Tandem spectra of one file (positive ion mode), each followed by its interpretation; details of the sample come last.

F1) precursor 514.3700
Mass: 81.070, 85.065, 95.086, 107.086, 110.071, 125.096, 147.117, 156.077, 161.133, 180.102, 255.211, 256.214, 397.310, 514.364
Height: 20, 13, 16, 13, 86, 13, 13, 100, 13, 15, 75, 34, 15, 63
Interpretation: Low-mass fragments fit 161.133 C12H17+, 147.117 C11H15+, 107.086 C8H11+, 95.086 C7H11+, 81.070 C6H9+. Eluted at 258 s.

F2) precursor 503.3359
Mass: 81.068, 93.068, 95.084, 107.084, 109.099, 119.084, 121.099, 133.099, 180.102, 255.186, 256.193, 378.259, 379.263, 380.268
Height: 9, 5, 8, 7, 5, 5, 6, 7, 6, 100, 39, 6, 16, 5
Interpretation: The ion is C30H47O6+. A better scan would help confirm this. Much of the strong signal is not assigned to this ion. Eluted at 258 s.

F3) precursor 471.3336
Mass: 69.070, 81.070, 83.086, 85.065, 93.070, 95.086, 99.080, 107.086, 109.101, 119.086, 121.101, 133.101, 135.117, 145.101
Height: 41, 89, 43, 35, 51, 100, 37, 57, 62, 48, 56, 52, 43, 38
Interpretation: Low-mass fragments fit 145.101 C11H13+, 135.117 C10H15+, 133.101 C10H13+, 119.086 C9H11+, 109.101 C8H13+, 107.086 C8H11+, 95.086 C7H11+, 93.070 C7H9+, 83.086 C6H11+, 81.070 C6H9+, 69.070 C5H9+. Tentative formulas, best first: C26H47O7+, score 0.10. Eluted at 276 s.

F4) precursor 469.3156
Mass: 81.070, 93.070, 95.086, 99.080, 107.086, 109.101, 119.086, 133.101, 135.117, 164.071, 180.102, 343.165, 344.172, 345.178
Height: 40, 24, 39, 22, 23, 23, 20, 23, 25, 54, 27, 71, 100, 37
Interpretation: Tentative composition C26H45O7+. This ion alone may not settle the call. Estimated probability 0.74. Eluted at 265 s.
Peaks: 135.117: C10H15+; 133.101: C10H13+; 119.086: C9H11+; 109.101: C8H13+; 107.086: C8H11+; 99.080: C6H11O+; 95.086: C7H11+; 93.070: C7H9+; 81.070: C6H9+

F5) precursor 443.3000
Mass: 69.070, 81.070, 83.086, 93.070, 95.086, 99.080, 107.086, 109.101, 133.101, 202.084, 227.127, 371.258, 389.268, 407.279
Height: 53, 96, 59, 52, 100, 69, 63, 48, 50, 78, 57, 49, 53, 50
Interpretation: Tentative composition C24H43O7+. A better scan would help confirm this. Estimated probability 0.69. Eluted at 254 s.
Peaks: 407.279: C24H39O5+ loss of 2 H2O; 389.268: C24H37O4+ loss of 3 H2O; 371.258: C24H35O3+ loss of H8O4; 227.127: C12H19O4+; 133.101: C10H13+; 109.101: C8H13+; 107.086: C8H11+; 99.080: C6H11O+; 95.086: C7H11+; 93.070: C7H9+; 83.086: C6H11+; 81.070: C6H9+; 69.070: C5H9+

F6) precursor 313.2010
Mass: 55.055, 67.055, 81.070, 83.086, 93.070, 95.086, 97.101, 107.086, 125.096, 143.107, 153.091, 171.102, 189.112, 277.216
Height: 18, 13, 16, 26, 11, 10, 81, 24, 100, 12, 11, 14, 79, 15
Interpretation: Tentative composition C17H29O5+. Estimated probability 0.88. Eluted at 265 s.
Peaks: 189.112: C9H17O4+ loss of C8H12O; 171.102: C9H15O3+ loss of C8H14O2; 153.091: C9H13O2+ loss of C8H16O3; 143.107: C8H15O2+ loss of C9H14O3; 125.096: C8H13O+ loss of C9H16O4; 107.086: C8H11+; 97.101: C7H13+; 95.086: C7H11+; 93.070: C7H9+; 83.086: C6H11+; 81.070: C6H9+; 67.055: C5H7+; 55.055: C4H7+

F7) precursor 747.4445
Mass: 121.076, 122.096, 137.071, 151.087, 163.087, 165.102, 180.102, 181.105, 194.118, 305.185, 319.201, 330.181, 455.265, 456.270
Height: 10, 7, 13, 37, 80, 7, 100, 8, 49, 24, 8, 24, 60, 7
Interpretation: Low-mass fragments fit 122.096 C8H12N+, 121.076 C7H9N2+. Eluted at 260 s.

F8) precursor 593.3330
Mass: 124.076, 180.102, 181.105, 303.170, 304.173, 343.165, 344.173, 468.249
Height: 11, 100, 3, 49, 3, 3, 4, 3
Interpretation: Likely Urobilinogen, CCC1=C(C)C(Cc2[nH]c(Cc3[nH]c(CC4NC(=O)C(C)=C4CC)c(C)c3CCC(=O)O)c(CCC(=O)O)c2C)NC1=O (C33H44N4O6, [M+H]+). Estimated probability 0.70. Eluted at 274 s.
Peaks: 303.170: C17H23N2O3+; 180.102: C10H14NO2+; 124.076: C7H10NO+
Possible structures for C33H44N4O6 [M+H]+ (probability): Urobilinogen, CCC1=C(C)C(Cc2[nH]c(Cc3[nH]c(CC4NC(=O)C(C)=C4CC)c(C)c3CCC(=O)O)c(CCC(=O)O)c2C)NC1=O (70%); CCC1=C(C)C(Cc2[nH]c(Cc3[nH]c(CC4NC(=O)C(CC)=C4C)c(C)c3CCC(=O)O)c(CCC(=O)O)c2C)NC1=O (6%); something else (24%)

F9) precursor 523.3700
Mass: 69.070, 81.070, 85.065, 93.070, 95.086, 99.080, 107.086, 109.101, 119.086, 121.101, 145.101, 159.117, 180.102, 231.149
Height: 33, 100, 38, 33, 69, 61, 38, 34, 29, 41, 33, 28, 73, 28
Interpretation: Low-mass fragments fit 159.117 C12H15+, 145.101 C11H13+, 119.086 C9H11+, 109.101 C8H13+, 107.086 C8H11+, 95.086 C7H11+, 93.070 C7H9+, 81.070 C6H9+, 69.070 C5H9+. Eluted at 256 s.

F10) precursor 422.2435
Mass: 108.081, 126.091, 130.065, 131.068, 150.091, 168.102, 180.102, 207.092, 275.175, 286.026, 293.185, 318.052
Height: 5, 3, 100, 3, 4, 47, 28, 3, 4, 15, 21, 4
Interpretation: Ion C25H32N3O3+, likely [M+H]+ of C25H31N3O3; structure open. Estimated probability 0.90. Eluted at 254 s.
Peaks: 293.185: C16H25N2O3+ loss of C9H7N; 180.102: C10H14NO2+; 168.102: C9H14NO2+; 130.065: C9H8N+; 108.081: C7H10N+

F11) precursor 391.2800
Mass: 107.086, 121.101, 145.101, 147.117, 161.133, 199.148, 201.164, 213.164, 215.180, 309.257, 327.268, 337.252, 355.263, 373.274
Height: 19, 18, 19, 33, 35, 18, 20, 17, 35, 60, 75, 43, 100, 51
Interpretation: Low-mass fragments fit 161.133 C12H17+, 147.117 C11H15+, 145.101 C11H13+, 107.086 C8H11+. Eluted at 270 s.

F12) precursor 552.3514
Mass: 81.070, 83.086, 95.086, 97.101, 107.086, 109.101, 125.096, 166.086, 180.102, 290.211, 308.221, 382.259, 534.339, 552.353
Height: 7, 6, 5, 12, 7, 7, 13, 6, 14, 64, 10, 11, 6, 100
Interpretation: Tentative composition C30H50NO8+. A better scan would help confirm this. Estimated probability 0.67. Eluted at 253 s.
Peaks: 552.353: precursor; 382.259: C21H36NO5+ loss of C9H14O3; 308.221: C18H30NO3+; 290.211: C18H28NO2+; 180.102: C10H14NO2+; 166.086: C9H12NO2+; 125.096: C8H13O+; 109.101: C8H13+; 107.086: C8H11+; 97.101: C7H13+; 95.086: C7H11+; 83.086: C6H11+; 81.070: C6H9+

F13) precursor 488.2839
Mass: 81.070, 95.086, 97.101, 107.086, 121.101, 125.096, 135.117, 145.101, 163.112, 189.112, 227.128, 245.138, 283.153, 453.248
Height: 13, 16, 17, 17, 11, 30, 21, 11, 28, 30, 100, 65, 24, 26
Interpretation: Tentative composition C24H42NO9+. This ion alone may not settle the call. Estimated probability 0.74. Eluted at 262 s.
Peaks: 453.248: C24H37O8+ loss of H2O + NH3; 283.153: C15H23O5+; 245.138: C12H21O5+; 227.128: C12H19O4+; 189.112: C9H17O4+; 163.112: C11H15O+; 145.101: C11H13+; 135.117: C10H15+; 125.096: C8H13O+; 107.086: C8H11+; 97.101: C7H13+; 95.086: C7H11+; 81.070: C6H9+

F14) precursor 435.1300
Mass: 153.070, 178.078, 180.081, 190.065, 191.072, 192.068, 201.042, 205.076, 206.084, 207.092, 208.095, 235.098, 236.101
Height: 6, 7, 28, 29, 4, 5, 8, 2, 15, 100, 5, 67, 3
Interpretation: Ion C22H20ClN6O2+, likely [M+H]+ of C22H19ClN6O2; structure open. Estimated probability 0.81. Eluted at 268 s.
Peaks: 235.098: C14H11N4+; 207.092: C14H11N2+; 206.084: C14H10N2+•; 201.042: C8H10ClN2O2+; 190.065: C14H8N+; 180.081: C13H10N+; 153.070: C12H9+

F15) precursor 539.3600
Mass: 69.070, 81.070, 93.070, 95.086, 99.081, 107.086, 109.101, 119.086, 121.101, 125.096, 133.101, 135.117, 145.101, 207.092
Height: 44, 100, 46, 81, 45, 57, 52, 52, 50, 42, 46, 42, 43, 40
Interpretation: Tentative composition C30H51O8+. A better scan would help confirm this. Estimated probability 0.74. Eluted at 259 s.
Peaks: 145.101: C11H13+; 135.117: C10H15+; 133.101: C10H13+; 125.096: C8H13O+; 119.086: C9H11+; 109.101: C8H13+; 107.086: C8H11+; 99.081: C6H11O+; 95.086: C7H11+; 93.070: C7H9+; 81.070: C6H9+; 69.070: C5H9+

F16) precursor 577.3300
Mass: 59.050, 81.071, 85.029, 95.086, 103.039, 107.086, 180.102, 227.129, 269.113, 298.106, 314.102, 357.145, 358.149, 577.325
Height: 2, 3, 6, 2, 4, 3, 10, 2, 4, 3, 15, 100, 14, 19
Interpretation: Low-mass fragments fit 85.029 C4H5O2+. Tentative formulas, best first: C31H49N2O6S+, score 0.09. Eluted at 267 s.

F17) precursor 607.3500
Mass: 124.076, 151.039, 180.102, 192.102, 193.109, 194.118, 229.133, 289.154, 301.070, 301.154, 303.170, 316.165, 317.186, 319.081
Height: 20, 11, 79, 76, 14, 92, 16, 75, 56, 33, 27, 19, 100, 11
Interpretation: Tentative composition C34H47N4O6+. Estimated probability 0.58. Eluted at 259 s.
Peaks: 317.186: C18H25N2O3+; 316.165: C17H22N3O3+; 303.170: C17H23N2O3+; 301.154: C17H21N2O3+; 301.070: C16H13O6+; 289.154: C16H21N2O3+; 229.133: C14H17N2O+; 194.118: C11H16NO2+; 193.109: C9H13N4O+; 192.102: C11H14NO2+; 180.102: C10H14NO2+; 151.039: C8H7O3+; 124.076: C7H10NO+

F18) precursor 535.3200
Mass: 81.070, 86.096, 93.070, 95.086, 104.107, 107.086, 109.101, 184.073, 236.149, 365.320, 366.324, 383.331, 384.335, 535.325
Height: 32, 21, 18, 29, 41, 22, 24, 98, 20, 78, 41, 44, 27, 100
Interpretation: Low-mass fragments fit 109.101 C8H13+, 107.086 C8H11+, 104.107 C5H14NO+, 95.086 C7H11+, 93.070 C7H9+, 86.096 C5H12N+, 81.070 C6H9+. Often a marker: 104.107 (choline); isomers are possible. Tentative formulas, best first: C29H47N2O5S+, score 0.36. Eluted at 259 s.

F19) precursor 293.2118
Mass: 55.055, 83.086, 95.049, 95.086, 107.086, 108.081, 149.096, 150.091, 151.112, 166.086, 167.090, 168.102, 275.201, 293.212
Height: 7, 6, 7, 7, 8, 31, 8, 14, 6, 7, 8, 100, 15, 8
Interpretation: The ion is C18H29O3+. Much of the strong signal is not assigned to this ion. Eluted at 275 s.

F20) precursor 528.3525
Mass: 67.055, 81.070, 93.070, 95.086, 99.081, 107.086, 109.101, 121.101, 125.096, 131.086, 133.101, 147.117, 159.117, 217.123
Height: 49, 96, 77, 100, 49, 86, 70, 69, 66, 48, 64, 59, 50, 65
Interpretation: Tentative composition C28H50NO8+. A better scan would help confirm this. Estimated probability 0.89. Eluted at 277 s.
Peaks: 217.123: C14H17O2+; 159.117: C12H15+; 147.117: C11H15+; 133.101: C10H13+; 131.086: C10H11+; 125.096: C8H13O+; 109.101: C8H13+; 107.086: C8H11+; 99.081: C6H11O+; 95.086: C7H11+; 93.070: C7H9+; 81.070: C6H9+; 67.055: C5H7+

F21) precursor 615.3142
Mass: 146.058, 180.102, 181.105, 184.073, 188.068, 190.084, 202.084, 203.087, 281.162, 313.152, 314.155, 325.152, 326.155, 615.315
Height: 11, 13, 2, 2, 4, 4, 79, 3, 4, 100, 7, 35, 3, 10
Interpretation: Likely Urobilinogen, CCC1=C(C)C(Cc2[nH]c(Cc3[nH]c(CC4NC(=O)C(C)=C4CC)c(C)c3CCC(=O)O)c(CCC(=O)O)c2C)NC1=O (C33H44N4O6, [M+Na]+). Likely class: Tetrapyrroles and derivatives. Estimated probability 0.73. Eluted at 267 s.
Peaks: 615.315: precursor; 202.084: C10H13NNaO2+; 190.084: C9H13NNaO2+; 180.102: C10H14NO2+; 146.058: C7H9NNaO+
Possible structures for C33H44N4O6 [M+Na]+ (probability): Urobilinogen, CCC1=C(C)C(Cc2[nH]c(Cc3[nH]c(CC4NC(=O)C(C)=C4CC)c(C)c3CCC(=O)O)c(CCC(=O)O)c2C)NC1=O (73%); CCC1=C(C)C(Cc2[nH]c(Cc3[nH]c(CC4NC(=O)C(CC)=C4C)c(C)c3CCC(=O)O)c(CCC(=O)O)c2C)NC1=O (8%); something else (19%)

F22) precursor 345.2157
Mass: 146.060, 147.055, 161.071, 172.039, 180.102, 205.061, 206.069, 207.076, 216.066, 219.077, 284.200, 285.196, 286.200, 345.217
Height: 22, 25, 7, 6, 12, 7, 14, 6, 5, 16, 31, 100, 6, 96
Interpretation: Ion C20H29N2O3+, likely [M+H]+ of C20H28N2O3; structure open. Estimated probability 0.85. Eluted at 266 s.
Peaks: 345.217: precursor; 285.196: C18H25N2O+ loss of C2H4O2; 284.200: C19H26NO+ loss of CH3NO2; 219.077: C11H11N2O3+ loss of C9H18; 216.066: C12H10NO3+ loss of C8H19N; 207.076: C10H11N2O3+ loss of C10H18; 206.069: C10H10N2O3+•; 205.061: C10H9N2O3+ loss of C10H20; 180.102: C10H14NO2+ loss of C10H15NO; 172.039: C10H6NO2+ loss of C10H23NO; 161.071: C9H9N2O+ loss of C11H20O2; 147.055: C8H7N2O+ loss of C12H22O2; 146.060: C9H8NO+ loss of C11H21NO2

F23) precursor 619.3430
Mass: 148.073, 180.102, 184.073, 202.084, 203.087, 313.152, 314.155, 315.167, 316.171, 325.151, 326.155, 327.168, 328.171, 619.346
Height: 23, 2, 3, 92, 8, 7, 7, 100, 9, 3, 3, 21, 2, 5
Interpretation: Likely Stercobilinogen, CCC1C(=O)NC(Cc2[nH]c(Cc3[nH]c(CC4NC(=O)C(C)C4CC)c(C)c3CCC(=O)O)c(CCC(=O)O)c2C)C1C (C33H48N4O6, [M+Na]+). Estimated probability 0.77. Eluted at 271 s.
Peaks: 619.346: precursor; 314.155: C22H20NO+; 202.084: C10H13NNaO2+; 148.073: C7H11NNaO+
Possible structures for C33H48N4O6 [M+Na]+ (probability): Stercobilinogen, CCC1C(=O)NC(Cc2[nH]c(Cc3[nH]c(CC4NC(=O)C(C)C4CC)c(C)c3CCC(=O)O)c(CCC(=O)O)c2C)C1C (77%); something else (23%)

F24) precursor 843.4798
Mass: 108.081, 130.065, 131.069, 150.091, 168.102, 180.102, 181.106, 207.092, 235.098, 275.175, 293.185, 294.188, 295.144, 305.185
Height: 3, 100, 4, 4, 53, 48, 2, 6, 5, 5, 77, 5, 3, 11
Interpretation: Tentative composition C50H63N6O6+. Likely class: Indoles and derivatives. Estimated probability 0.73. Eluted at 255 s.
Peaks: 305.185: C17H25N2O3+; 293.185: C16H25N2O3+; 275.175: C16H23N2O2+; 207.092: C14H11N2+; 180.102: C10H14NO2+; 168.102: C9H14NO2+; 130.065: C9H8N+

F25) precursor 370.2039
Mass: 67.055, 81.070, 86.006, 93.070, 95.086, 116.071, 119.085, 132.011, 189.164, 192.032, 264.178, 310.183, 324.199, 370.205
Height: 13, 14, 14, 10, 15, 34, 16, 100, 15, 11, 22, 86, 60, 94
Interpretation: Ion C19H32NO4S+, likely [M+H]+ of C19H31NO4S; structure open. Likely class: Carboxylic acids and derivatives. Estimated probability 0.88. Eluted at 257 s.
Peaks: 370.205: precursor; 324.199: C18H30NO2S+ loss of CH2O2; 310.183: C17H28NO2S+ loss of C2H4O2; 264.178: C16H26NS+ loss of C3H6O4; 192.032: C6H10NO4S+ loss of C13H22; 189.164: C14H21+ loss of C5H11NO4S; 132.011: C4H6NO2S+; 119.085: C9H11+; 116.071: C5H10NO2+; 95.086: C7H11+; 93.070: C7H9+; 86.006: C3H4NS+; 81.070: C6H9+; 67.055: C5H7+

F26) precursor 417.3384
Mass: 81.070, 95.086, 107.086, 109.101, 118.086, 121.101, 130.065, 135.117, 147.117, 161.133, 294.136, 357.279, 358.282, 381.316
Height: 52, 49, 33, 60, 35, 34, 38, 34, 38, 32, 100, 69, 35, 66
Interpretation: The ion is C27H45O3+. Likely class: Steroids and steroid derivatives. Estimated probability 1.00. Eluted at 277 s.
Peaks: 381.316: C27H41O+ loss of 2 H2O; 357.279: C24H37O2+ loss of C3H8O; 161.133: C12H17+; 147.117: C11H15+; 135.117: C10H15+; 109.101: C8H13+; 107.086: C8H11+; 95.086: C7H11+; 81.070: C6H9+
Possible structures for C27H44O3 [M+H]+ (probability): Secalciferol, C=C1CCC(O)CC1=CC=C1CCCC2(C)C1CCC2C(C)CCC(O)C(C)(C)O (11%); epoxy-7alpha-hydroxycholesterol, CC(CCC1OC1(C)C)C1CCC2C3C(O)C=C4CC(O)CCC4(C)C3CCC12C (4%); Calcitriol, C=C1C(=CC=C2CCCC3(C)C2CCC3C(C)CCCC(C)(C)O)CC(O)CC1O (3%); something else (82%)

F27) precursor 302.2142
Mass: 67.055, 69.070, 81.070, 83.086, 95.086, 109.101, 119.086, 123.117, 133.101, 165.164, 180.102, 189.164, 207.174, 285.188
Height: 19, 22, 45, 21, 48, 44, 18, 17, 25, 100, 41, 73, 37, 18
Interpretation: Tentative composition C16H32NO2S+. Estimated probability 0.81. Eluted at 278 s.
Peaks: 285.188: C16H29O2S+ loss of NH3; 207.174: C14H23O+ loss of C2H9NOS; 189.164: C14H21+ loss of C2H11NO2S; 165.164: C12H21+ loss of C4H11NO2S; 133.101: C10H13+ loss of C6H19NO2S; 123.117: C9H15+ loss of C7H17NO2S; 119.086: C9H11+ loss of C7H21NO2S; 109.101: C8H13+ loss of C8H19NO2S; 95.086: C7H11+; 83.086: C6H11+; 81.070: C6H9+; 69.070: C5H9+; 67.055: C5H7+

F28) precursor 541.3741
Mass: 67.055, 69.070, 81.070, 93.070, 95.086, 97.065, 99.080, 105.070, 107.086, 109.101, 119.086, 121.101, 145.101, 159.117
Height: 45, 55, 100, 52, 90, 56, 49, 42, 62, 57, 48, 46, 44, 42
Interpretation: Low-mass fragments fit 159.117 C12H15+, 145.101 C11H13+, 119.086 C9H11+, 109.101 C8H13+, 107.086 C8H11+, 105.070 C8H9+, 95.086 C7H11+, 93.070 C7H9+, 81.070 C6H9+, 69.070 C5H9+, 67.055 C5H7+. Tentative formulas, best first: C30H53O8+, score 0.42. Eluted at 277 s.

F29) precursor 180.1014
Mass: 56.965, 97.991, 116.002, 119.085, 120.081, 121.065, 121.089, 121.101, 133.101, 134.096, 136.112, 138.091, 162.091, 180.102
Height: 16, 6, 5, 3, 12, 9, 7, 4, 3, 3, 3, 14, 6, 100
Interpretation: The ion is C10H14NO2+. Estimated probability 0.99. Eluted at 264 s.
Peaks: 180.102: precursor; 162.091: C10H12NO+ loss of H2O; 138.091: C8H12NO+ loss of C2H2O; 136.112: C9H14N+ loss of CO2; 134.096: C9H12N+ loss of CH2O2; 121.065: C8H9O+ loss of C2H5NO; 120.081: C8H10N+ loss of C2H4O2; 119.085: C9H11+ loss of CH3NO2

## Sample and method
Source: Homo sapiens
Mass spectrometer: Q Exactive
Preparation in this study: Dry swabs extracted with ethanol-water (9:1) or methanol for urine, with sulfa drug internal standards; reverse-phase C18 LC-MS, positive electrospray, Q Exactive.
Sample: material: feces; clinical group: healthy; extract: ethanol-water (9:1); method: C18 positive ESI, Q Exactive
Study: Amerindians UrbanizationGradient
